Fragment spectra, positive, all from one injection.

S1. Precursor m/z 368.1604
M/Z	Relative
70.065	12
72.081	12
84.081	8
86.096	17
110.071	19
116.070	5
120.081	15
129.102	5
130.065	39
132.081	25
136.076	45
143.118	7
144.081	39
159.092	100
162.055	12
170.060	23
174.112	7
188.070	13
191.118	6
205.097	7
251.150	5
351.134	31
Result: Likely Tryptophyltyrosine, NC(Cc1c[nH]c2ccccc12)C(=O)NC(Cc1ccc(O)cc1)C(=O)O or a close isomer (C20H21N3O4, [M+H]+). (p = 0.72). Elutes at 2.5 min.
Peak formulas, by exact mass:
70.065: C4H8N+
72.081: C4H10N+
84.081: C5H10N+
86.096: C5H12N+
110.071: C5H8N3+
116.070: C5H10NO2+
120.081: C8H10N+
129.102: C6H13N2O+
130.065: C9H8N+
132.081: C9H10N+
136.076: C8H10NO+
143.118: C7H15N2O+
144.081: C10H10N+
159.092: C10H11N2+
162.055: C9H8NO2+
170.060: C11H8NO+
174.112: C8H16NO3+
188.070: C11H10NO2+
191.118: C11H15N2O+
205.097: C11H13N2O2+
351.134: C20H19N2O4+
Chance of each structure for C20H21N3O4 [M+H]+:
0.72 Tryptophyltyrosine, NC(Cc1c[nH]c2ccccc12)C(=O)NC(Cc1ccc(O)cc1)C(=O)O
0.28 not listed

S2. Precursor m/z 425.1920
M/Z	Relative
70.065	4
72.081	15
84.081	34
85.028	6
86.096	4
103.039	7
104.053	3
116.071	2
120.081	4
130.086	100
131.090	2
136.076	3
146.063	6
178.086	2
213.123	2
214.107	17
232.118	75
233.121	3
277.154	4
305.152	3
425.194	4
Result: Ion formula probably C20H29N2O8+. (p = 0.51). Elutes at 2.4 min.
Peak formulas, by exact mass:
72.081: C4H10N+
84.081: C5H10N+
85.028: C4H5O2+
103.039: C4H7O3+
130.086: C6H12NO2+
214.107: C10H16NO4+
232.118: C10H18NO5+
425.194: C20H29N2O8+ precursor

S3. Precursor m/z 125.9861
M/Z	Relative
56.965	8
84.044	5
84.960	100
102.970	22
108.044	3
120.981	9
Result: Likely calcium adduct ion: CaC3H4NO2+. (p = 0.65). Elutes at 2.5 min.

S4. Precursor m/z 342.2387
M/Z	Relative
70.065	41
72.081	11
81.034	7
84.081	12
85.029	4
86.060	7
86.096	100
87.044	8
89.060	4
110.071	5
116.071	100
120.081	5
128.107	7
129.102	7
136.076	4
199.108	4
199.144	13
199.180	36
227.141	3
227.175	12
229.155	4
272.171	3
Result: [M+H]+ of C17H31N3O4; a weak lead is Ile-Ile-Pro, CCC(C)C(N)C(=O)NC(C(=O)N1CCCC1C(=O)O)C(C)CC or something close to it. (p = 0.52). Elutes at 2.4 min.
Peak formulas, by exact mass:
70.065: C4H8N+
72.081: C4H10N+
81.034: C5H5O+
84.081: C5H10N+
86.060: C4H8NO+
86.096: C5H12N+
87.044: C4H7O2+
110.071: C5H8N3+
116.071: C5H10NO2+
120.081: C8H10N+
128.107: C7H14NO+
129.102: C6H13N2O+
199.108: C9H15N2O3+
199.144: C10H19N2O2+
199.180: C11H23N2O+
227.175: C12H23N2O2+
229.155: C11H21N2O3+
Chance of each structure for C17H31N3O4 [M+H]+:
0.25 Ile-Ile-Pro, CCC(C)C(N)C(=O)NC(C(=O)N1CCCC1C(=O)O)C(C)CC
0.08 Ile-Leu-Pro, CCC(C)C(N)C(=O)NC(CC(C)C)C(=O)N1CCCC1C(=O)O
0.05 Leu-Ile-Pro, CCC(C)C(NC(=O)C(N)CC(C)C)C(=O)N1CCCC1C(=O)O
0.05 Leu-Leu-Pro, CC(C)CC(N)C(=O)NC(CC(C)C)C(=O)N1CCCC1C(=O)O
0.57 not listed

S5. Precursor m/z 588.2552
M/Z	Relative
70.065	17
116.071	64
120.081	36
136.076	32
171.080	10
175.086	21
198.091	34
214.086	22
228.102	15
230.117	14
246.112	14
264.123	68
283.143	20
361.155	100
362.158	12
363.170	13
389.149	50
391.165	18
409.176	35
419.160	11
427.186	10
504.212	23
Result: C29H38N3O10+; most likely C29H37N3O10 as [M+H]+. No structure assigned. (p = 0.81). Elutes at 2.5 min.
Peak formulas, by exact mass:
70.065: C4H8N+
116.071: C5H10NO2+
120.081: C8H10N+
136.076: C8H10NO+
171.080: C12H11O+
175.086: C10H11N2O+
198.091: C13H12NO+
214.086: C13H12NO2+
228.102: C14H14NO2+
230.117: C14H16NO2+
246.112: C14H16NO3+
264.123: C14H18NO4+
283.143: C17H19N2O2+
361.155: C22H21N2O3+
363.170: C22H23N2O3+
391.165: C23H23N2O4+
409.176: C23H25N2O5+
427.186: C23H27N2O6+
504.212: C28H30N3O6+
Chance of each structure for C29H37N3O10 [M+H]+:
0.11 O=C(NC(Cc1ccc(O)cc1)C(=O)N1CCCC1C(=O)O)C(Cc1ccccc1)NCC(=O)C(O)C(O)C(O)CO (in silico)
0.89 not listed

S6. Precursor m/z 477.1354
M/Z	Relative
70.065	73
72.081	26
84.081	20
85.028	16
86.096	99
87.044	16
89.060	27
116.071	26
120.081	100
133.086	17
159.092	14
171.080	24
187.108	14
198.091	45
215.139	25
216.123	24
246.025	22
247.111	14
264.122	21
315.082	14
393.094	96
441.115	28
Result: Candidate ion formulas, none certain: C18H25N2O13+ 0.46; C19H29N2O8S2+ 0.13. Losses from the precursor: 2 H2O to 441.115, C6H10O5 to 315.082. Fragments with one fitting formula: 159.092 C10H11N2+, 133.086 C6H13O3+, 120.081 C8H10N+, 116.071 C5H10NO2+, 89.060 C4H9O2+, 87.044 C4H7O2+, 86.096 C5H12N+, 85.028 C4H5O2+, 84.081 C5H10N+, 72.081 C4H10N+, 70.065 C4H8N+. Elutes at 2.5 min.

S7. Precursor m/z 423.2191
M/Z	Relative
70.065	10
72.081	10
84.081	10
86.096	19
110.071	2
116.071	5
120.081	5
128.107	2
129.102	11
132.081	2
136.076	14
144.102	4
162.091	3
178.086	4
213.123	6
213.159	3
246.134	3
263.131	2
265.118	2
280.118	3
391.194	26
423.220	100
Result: Candidate ion formulas, none certain: C15H31N6O8+ 0.13. Losses from the precursor: CH4O to 391.194. Fragments with one fitting formula: 144.102 C7H14NO2+, 136.076 C8H10NO+, 132.081 C9H10N+, 129.102 C6H13N2O+, 128.107 C7H14NO+, 120.081 C8H10N+, 116.071 C5H10NO2+, 110.071 C5H8N3+, 86.096 C5H12N+, 84.081 C5H10N+, 72.081 C4H10N+, 70.065 C4H8N+. Elutes at 2.5 min.

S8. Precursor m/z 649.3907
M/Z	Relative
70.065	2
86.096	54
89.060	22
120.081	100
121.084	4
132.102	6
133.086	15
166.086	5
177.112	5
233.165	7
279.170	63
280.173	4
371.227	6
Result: Fragments with one fitting formula: 133.086 C6H13O3+, 132.102 C6H14NO2+, 120.081 C8H10N+, 89.060 C4H9O2+, 86.096 C5H12N+. Elutes at 2.4 min.

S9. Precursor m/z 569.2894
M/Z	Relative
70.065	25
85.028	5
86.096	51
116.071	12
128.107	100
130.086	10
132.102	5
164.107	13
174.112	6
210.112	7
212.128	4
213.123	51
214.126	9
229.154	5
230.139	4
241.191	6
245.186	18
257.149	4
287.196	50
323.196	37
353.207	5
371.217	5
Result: Ion formula probably C25H41N6O9+. The call may need more than this one scan. (p = 0.58). Elutes at 2.4 min.
Peak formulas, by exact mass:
70.065: C4H8N+
85.028: C4H5O2+
86.096: C5H12N+
116.071: C5H10NO2+
128.107: C7H14NO+
130.086: C6H12NO2+
132.102: C6H14NO2+
164.107: C10H14NO+
174.112: C8H16NO3+
210.112: C11H16NO3+
213.123: C10H17N2O3+
229.154: C11H21N2O3+
241.191: C13H25N2O2+
245.186: C12H25N2O3+
257.149: C12H21N2O4+
287.196: C14H27N2O4+
323.196: C17H27N2O4+
353.207: C18H29N2O5+

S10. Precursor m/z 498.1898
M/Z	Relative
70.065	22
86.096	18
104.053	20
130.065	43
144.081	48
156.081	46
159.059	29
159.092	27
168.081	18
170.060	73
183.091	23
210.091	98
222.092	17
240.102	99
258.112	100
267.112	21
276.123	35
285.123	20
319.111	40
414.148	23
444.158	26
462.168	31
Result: Candidate ion formulas, none certain: C22H32N3O8S+ 0.43. Losses from the precursor: 2 H2O to 462.168, 3 H2O to 444.158. Fragments with one fitting formula: 159.092 C10H11N2+, 156.081 C11H10N+, 144.081 C10H10N+, 130.065 C9H8N+, 86.096 C5H12N+, 70.065 C4H8N+. Elutes at 2.4 min.

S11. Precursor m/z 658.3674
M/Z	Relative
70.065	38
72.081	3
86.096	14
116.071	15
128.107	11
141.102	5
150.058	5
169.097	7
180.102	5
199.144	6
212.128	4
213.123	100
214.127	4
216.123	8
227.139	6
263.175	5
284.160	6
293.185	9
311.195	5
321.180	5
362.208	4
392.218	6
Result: Fragments with one fitting formula: 169.097 C8H13N2O2+, 116.071 C5H10NO2+, 86.096 C5H12N+, 70.065 C4H8N+. Elutes at 2.5 min.

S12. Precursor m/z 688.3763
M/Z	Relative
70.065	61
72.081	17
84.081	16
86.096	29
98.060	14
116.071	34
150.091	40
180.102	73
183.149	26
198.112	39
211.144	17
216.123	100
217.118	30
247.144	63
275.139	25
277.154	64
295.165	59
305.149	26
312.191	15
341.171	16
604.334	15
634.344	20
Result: Losses from the precursor: 3 H2O to 634.344. Fragments with one fitting formula: 150.091 C9H12NO+, 116.071 C5H10NO2+, 98.060 C5H8NO+, 86.096 C5H12N+, 84.081 C5H10N+, 72.081 C4H10N+, 70.065 C4H8N+. Elutes at 2.5 min.

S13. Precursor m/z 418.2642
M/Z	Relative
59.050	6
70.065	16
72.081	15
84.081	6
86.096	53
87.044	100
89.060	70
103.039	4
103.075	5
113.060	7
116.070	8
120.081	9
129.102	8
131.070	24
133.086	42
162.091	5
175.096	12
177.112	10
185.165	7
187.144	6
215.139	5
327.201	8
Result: Ion formula probably C17H40NO10+. (p = 0.81). Elutes at 2.5 min.
Peak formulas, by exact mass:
59.050: C3H7O+
87.044: C4H7O2+
89.060: C4H9O2+
103.039: C4H7O3+
103.075: C5H11O2+
113.060: C6H9O2+
131.070: C6H11O3+
133.086: C6H13O3+
162.091: C10H12NO+
175.096: C8H15O4+
177.112: C8H17O4+
327.201: C14H31O8+

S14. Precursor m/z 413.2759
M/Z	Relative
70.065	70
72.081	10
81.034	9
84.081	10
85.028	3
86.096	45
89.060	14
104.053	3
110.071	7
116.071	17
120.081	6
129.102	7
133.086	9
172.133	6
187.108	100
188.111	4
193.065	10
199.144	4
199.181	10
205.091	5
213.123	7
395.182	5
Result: [M+H]+ of C20H36N4O5; a weak lead is CCC(C)C(NC(=O)C(N)CC(C)C)C(=O)N1CCCC1C(=O)NC(C)C(=O)O or something close to it. (p = 0.52). Elutes at 2.4 min.
Peak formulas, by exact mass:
70.065: C4H8N+
72.081: C4H10N+
81.034: C5H5O+
84.081: C5H10N+
86.096: C5H12N+
110.071: C5H8N3+
116.071: C5H10NO2+
120.081: C8H10N+
129.102: C6H13N2O+
172.133: C9H18NO2+
187.108: C8H15N2O3+
193.065: C14H9O+
199.144: C10H19N2O2+
199.181: C11H23N2O+
213.123: C10H17N2O3+
Chance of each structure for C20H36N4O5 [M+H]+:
0.18 CCC(C)C(NC(=O)C(N)CC(C)C)C(=O)N1CCCC1C(=O)NC(C)C(=O)O
0.06 CCC(C)C(N)C(=O)NC(C(=O)N1CCCC1C(=O)NC(C)C(=O)O)C(C)CC (in silico)
0.76 not listed

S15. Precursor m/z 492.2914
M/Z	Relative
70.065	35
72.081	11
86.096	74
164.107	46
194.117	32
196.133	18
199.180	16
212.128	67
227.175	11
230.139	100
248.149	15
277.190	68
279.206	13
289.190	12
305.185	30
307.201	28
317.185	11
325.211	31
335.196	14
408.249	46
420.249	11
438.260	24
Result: C22H42N3O9+; most likely C22H41N3O9 as [M+H]+. No structure assigned. This scan alone may not settle the call. (p = 0.74). Elutes at 2.5 min.
Peak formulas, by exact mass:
70.065: C4H8N+
72.081: C4H10N+
86.096: C5H12N+
164.107: C10H14NO+
194.117: C11H16NO2+
196.133: C11H18NO2+
199.180: C11H23N2O+
212.128: C11H18NO3+
227.175: C12H23N2O2+
230.139: C11H20NO4+
248.149: C11H22NO5+
279.206: C16H27N2O2+
325.211: C17H29N2O4+
408.249: C21H34N3O5+
420.249: C22H34N3O5+
438.260: C22H36N3O6+

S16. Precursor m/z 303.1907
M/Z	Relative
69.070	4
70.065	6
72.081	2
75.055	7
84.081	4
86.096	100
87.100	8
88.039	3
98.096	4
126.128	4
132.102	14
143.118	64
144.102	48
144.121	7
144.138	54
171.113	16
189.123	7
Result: C14H27N2O5+; most likely C14H26N2O5 as [M+H]+. No structure assigned. (p = 0.83). Elutes at 2.5 min.
Peak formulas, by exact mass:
69.070: C5H9+
70.065: C4H8N+
75.055: C2H7N2O+
84.081: C5H10N+
86.096: C5H12N+
132.102: C6H14NO2+
143.118: C7H15N2O+
144.102: C7H14NO2+
144.138: C8H18NO+
171.113: C8H15N2O2+
189.123: C8H17N2O3+

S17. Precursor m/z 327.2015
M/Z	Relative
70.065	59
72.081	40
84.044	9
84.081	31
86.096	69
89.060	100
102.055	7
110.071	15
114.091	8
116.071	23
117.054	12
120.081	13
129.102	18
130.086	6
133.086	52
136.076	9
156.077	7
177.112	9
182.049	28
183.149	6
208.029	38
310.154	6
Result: Candidate ion formulas, none certain: C15H27N4O4+ 0.11. Fragments with one fitting formula: 156.077 C6H10N3O2+, 136.076 C8H10NO+, 133.086 C6H13O3+, 130.086 C6H12NO2+, 129.102 C6H13N2O+, 120.081 C8H10N+, 117.054 C5H9O3+, 116.071 C5H10NO2+, 114.091 C6H12NO+, 110.071 C5H8N3+, 102.055 C4H8NO2+, 89.060 C4H9O2+, 86.096 C5H12N+, 84.081 C5H10N+, 84.044 C4H6NO+, 72.081 C4H10N+, 70.065 C4H8N+. Elutes at 2.4 min.

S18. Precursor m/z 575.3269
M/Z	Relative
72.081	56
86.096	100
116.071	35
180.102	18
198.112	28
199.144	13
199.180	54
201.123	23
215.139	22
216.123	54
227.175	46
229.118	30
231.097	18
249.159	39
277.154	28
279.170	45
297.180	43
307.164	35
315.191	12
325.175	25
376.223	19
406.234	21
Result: Ion formula probably C27H43N8O6+. The call may need more than this one scan. (p = 0.53). Elutes at 2.5 min.
Peak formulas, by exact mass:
72.081: C4H10N+
86.096: C5H12N+
116.071: C5H10NO2+
180.102: C10H14NO2+
198.112: C10H16NO3+
199.144: C10H19N2O2+
199.180: C11H23N2O+
201.123: C9H17N2O3+
215.139: C10H19N2O3+
216.123: C10H18NO4+
227.175: C12H23N2O2+
229.118: C10H17N2O4+
231.097: C9H15N2O5+
249.159: C14H21N2O2+
277.154: C15H21N2O3+
279.170: C15H23N2O3+
297.180: C15H25N2O4+
307.164: C16H23N2O4+
315.191: C15H27N2O5+
325.175: C16H25N2O5+
376.223: C20H30N3O4+
406.234: C21H32N3O5+

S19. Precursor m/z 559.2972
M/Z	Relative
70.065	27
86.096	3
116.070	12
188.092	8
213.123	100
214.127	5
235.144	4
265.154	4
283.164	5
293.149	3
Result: Candidate ion formulas, none certain: C25H43N4O10+ 0.17. Fragments with one fitting formula: 116.070 C5H10NO2+, 70.065 C4H8N+. Elutes at 2.5 min.

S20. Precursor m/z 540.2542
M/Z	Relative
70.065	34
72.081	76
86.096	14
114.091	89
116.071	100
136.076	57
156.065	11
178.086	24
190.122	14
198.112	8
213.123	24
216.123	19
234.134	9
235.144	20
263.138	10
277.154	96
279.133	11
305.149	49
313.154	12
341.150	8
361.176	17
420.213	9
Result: C25H38N3O10+; most likely C25H37N3O10 as [M+H]+. No structure assigned. (p = 0.71). Elutes at 2.4 min.
Peak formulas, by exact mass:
70.065: C4H8N+
72.081: C4H10N+
86.096: C5H12N+
114.091: C6H12NO+
116.071: C5H10NO2+
136.076: C8H10NO+
156.065: C7H10NO3+
178.086: C10H12NO2+
190.122: C12H16NO+
198.112: C10H16NO3+
213.123: C10H17N2O3+
216.123: C10H18NO4+
234.134: C10H20NO5+
235.144: C13H19N2O2+
263.138: C14H19N2O3+
277.154: C15H21N2O3+
279.133: C14H19N2O4+
305.149: C16H21N2O4+
313.154: C18H21N2O3+
361.176: C19H25N2O5+
420.213: C21H30N3O6+

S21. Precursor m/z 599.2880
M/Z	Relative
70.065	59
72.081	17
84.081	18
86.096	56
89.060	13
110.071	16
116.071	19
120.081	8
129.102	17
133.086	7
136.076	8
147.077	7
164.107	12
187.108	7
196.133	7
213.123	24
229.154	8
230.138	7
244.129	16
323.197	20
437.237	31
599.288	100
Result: Losses from the precursor: C6H10O5 to 437.237. Fragments with one fitting formula: 147.077 C5H11N2O3+, 136.076 C8H10NO+, 133.086 C6H13O3+, 129.102 C6H13N2O+, 120.081 C8H10N+, 116.071 C5H10NO2+, 110.071 C5H8N3+, 89.060 C4H9O2+, 86.096 C5H12N+, 84.081 C5H10N+, 72.081 C4H10N+, 70.065 C4H8N+. Elutes at 2.4 min.

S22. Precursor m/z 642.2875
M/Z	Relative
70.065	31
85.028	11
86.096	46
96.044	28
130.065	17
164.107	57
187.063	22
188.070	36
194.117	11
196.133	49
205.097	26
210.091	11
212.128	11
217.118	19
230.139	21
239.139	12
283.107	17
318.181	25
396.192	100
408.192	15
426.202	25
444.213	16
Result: Losses from the precursor: C12H20O10 to 318.181. Fragments with one fitting formula: 164.107 C10H14NO+, 130.065 C9H8N+, 96.044 C5H6NO+, 86.096 C5H12N+, 85.028 C4H5O2+, 70.065 C4H8N+. Elutes at 2.5 min.

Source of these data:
Source: Homo sapiens
MS platform: Q Exactive
Study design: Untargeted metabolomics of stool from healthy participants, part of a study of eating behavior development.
Extract: ethanol-water (9:1)
Material: stool
Clinical group: healthy
Method: C18 RP-UHPLC, Q Exactive, positive mode
Title: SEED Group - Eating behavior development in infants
Keywords: Metabolomics
MassIVE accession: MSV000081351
